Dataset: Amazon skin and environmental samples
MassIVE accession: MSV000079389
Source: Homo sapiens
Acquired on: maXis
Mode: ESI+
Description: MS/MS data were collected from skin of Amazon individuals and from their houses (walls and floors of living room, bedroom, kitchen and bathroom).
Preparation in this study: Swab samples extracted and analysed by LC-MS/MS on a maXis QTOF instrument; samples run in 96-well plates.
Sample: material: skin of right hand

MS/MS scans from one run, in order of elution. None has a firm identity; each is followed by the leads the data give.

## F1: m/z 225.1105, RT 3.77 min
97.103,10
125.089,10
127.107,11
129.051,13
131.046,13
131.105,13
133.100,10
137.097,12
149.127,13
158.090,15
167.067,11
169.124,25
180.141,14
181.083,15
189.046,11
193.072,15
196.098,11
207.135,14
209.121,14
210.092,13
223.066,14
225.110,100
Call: Composition C10H18NaO4+; not identified further. Another ion of the same compound would help confirm this.

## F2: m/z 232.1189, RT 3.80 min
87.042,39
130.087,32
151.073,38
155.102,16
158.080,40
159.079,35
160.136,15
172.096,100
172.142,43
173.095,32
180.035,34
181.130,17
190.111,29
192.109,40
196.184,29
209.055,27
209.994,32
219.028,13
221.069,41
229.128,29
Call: Best ion formula, uncertain: C10H18NO5+. This scan alone may not settle the call. Some main peaks are unassigned, so the spectrum may be mixed.

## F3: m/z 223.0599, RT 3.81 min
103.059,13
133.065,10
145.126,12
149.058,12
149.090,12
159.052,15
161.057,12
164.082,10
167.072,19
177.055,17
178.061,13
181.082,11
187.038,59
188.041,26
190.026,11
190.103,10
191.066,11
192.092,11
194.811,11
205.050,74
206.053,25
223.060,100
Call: Composition C11H11O5+; not identified further.

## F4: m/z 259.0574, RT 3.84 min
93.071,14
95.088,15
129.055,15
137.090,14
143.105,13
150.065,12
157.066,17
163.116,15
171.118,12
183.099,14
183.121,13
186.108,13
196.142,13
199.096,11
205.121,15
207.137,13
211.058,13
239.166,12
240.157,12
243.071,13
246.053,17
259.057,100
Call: Composition C12H12NaO5+; not identified further. Another ion of the same compound would help confirm this. Some main peaks are unassigned, so the spectrum may be mixed.

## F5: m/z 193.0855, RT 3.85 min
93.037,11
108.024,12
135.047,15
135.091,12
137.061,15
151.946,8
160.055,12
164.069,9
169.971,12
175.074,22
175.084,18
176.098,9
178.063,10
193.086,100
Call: Best ion formula, uncertain: C11H13O3+. This scan alone may not settle the call.

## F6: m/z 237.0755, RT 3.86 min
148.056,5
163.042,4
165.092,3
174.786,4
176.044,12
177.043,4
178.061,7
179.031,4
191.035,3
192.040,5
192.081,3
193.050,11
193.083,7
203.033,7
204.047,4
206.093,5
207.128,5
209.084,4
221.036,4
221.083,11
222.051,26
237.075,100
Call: Composition C12H13O5+; not identified further.

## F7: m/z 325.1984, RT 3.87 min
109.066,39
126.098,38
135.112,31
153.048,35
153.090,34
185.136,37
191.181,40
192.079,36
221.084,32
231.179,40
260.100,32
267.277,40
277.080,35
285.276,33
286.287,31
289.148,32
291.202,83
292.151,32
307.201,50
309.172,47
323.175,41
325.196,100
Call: Low-mass fragments fit 135.112 C5H15N2O2+, 109.066 C7H9O+.

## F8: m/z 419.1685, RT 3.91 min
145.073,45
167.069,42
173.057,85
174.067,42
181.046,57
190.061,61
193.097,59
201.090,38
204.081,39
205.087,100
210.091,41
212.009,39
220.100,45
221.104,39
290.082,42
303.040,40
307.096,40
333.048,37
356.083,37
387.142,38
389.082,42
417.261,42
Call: Composition C22H27O8+; not identified further. This scan alone may not settle the call. Some main peaks are unassigned, so the spectrum may be mixed.

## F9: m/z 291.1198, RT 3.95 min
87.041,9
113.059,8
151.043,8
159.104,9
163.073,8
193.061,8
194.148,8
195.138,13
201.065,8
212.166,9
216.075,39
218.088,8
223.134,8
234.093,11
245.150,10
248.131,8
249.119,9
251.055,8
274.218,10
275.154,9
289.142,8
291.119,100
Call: Best ion formula, uncertain: C14H20NaO5+. This scan alone may not settle the call.

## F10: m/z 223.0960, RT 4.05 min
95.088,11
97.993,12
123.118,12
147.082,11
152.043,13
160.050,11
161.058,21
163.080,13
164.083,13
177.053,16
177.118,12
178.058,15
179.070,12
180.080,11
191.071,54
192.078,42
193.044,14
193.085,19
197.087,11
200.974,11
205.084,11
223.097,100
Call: Composition C12H15O4+; not identified further.

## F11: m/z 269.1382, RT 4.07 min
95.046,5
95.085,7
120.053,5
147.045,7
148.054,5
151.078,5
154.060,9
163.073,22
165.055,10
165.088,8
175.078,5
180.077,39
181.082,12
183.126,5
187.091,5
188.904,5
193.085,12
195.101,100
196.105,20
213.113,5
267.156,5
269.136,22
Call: Ion C14H21O5+, likely [M+H]+ of C14H20O5; structure open. Confidence 0.81.
Assigned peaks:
269.136 = C14H21O5+ precursor
213.113 = C11H17O4+ (C3H4O lost)
195.101 = C11H15O3+ (C3H6O2 lost)
180.077 = C10H12O3+•
165.055 = C9H9O3+
147.045 = C9H7O2+
95.085 = C7H11+
Candidates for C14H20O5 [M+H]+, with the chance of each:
ethyl 2-(3,4,5-trimethoxyphenyl)propanoate, CCOC(=O)C(C)c1cc(OC)c(OC)c(OC)c1 (0.10)
ethyl 2-(2,3,5-trimethoxyphenyl)propanoate, CCOC(=O)C(C)c1cc(OC)cc(OC)c1OC (0.03)
not listed (0.87)

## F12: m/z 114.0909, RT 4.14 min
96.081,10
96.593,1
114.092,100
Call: Ion C6H12NO+, likely [M+H]+ of C6H11NO; structure open. This scan alone may not settle the call. Confidence 0.82.
Assigned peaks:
114.092 = C6H12NO+ precursor
96.081 = C6H10N+ (H2O lost)
Candidates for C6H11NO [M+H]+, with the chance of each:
Caprolactam, OC1=NCCCCC1 (0.23)
Cyclohexanone oxime, ON=C1CCCCC1 (0.06)
4-aminobicyclo[3.1.0]hexan-2-ol, NC1CC(O)C2CC12 (0.06)
not listed (0.65)

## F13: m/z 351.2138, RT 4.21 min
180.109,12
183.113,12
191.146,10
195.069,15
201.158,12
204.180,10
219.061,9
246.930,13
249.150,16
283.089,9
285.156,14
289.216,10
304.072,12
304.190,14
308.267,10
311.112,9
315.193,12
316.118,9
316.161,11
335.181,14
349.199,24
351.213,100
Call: Best ion formula, uncertain: C18H32NaO5+. Another ion of the same compound would help confirm this.

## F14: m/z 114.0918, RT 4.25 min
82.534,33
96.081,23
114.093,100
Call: Composition C6H12NO+; not identified further. This scan alone may not settle the call.

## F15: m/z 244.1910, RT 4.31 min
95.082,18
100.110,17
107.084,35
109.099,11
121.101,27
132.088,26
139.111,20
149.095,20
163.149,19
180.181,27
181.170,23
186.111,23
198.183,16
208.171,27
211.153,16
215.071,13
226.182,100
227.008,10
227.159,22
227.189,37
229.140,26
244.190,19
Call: Composition C13H26NO3+; not identified further.

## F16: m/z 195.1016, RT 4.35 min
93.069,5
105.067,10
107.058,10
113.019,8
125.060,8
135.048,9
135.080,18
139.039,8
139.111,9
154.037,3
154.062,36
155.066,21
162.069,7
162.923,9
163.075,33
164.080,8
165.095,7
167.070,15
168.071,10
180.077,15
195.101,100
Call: Composition C11H15O3+; not identified further. Confidence 0.99.
Assigned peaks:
195.101 = C11H15O3+ precursor
167.070 = C9H11O3+ (C2H4 lost)
163.075 = C10H11O2+ (CH4O lost)
154.062 = C8H10O3+•
139.111 = C9H15O+ (C2O2 lost)
139.039 = C7H7O3+ (C4H8 lost)
135.080 = C9H11O+ (C2H4O2 lost)
125.060 = C7H9O2+ (C4H6O lost)
93.069 = C7H9+

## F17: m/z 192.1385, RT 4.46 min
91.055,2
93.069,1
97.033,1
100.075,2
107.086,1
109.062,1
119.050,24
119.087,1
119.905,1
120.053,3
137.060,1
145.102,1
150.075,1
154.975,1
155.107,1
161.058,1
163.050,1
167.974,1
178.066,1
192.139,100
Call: Composition C12H18NO+; not identified further. Likely class: Benzene and substituted derivatives. This scan alone may not settle the call. Confidence 0.98.
Assigned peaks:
192.139 = C12H18NO+ precursor
119.050 = C8H7O+ (C4H11N lost)
100.075 = C5H10NO+ (C7H8 lost)
93.069 = C7H9+ (C5H9NO lost)
91.055 = C7H7+

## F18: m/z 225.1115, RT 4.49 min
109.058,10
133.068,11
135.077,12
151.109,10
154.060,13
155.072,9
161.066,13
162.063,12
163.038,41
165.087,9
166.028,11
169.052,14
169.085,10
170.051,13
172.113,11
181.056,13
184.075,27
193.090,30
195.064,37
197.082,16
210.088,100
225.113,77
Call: Ion C12H17O4+, likely [M+H]+ of C12H16O4; structure open.

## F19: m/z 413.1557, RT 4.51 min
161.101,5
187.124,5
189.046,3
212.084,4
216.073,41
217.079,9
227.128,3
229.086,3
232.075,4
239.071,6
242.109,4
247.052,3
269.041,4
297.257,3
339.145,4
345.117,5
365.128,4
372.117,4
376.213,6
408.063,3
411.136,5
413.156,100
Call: Best ion formula, uncertain: C21H26NaO7+. This scan alone may not settle the call.

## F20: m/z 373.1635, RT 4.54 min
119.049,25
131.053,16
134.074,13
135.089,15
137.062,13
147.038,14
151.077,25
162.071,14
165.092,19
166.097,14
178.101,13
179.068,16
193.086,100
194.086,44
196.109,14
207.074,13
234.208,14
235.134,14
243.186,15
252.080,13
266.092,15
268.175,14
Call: Best ion formula, uncertain: C21H25O6+.

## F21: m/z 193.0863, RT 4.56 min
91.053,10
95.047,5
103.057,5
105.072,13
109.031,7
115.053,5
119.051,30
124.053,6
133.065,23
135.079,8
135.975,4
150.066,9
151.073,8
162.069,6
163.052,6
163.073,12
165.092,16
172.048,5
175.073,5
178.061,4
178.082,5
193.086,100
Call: Composition C11H13O3+; not identified further. This scan alone may not settle the call.

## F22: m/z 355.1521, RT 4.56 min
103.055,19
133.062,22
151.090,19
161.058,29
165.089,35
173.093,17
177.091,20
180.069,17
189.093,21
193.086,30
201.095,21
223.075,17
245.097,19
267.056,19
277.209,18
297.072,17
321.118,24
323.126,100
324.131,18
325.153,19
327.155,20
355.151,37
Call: Mass differences fit CH4O to 323.126. Low-mass fragments fit 103.055 C8H7+.
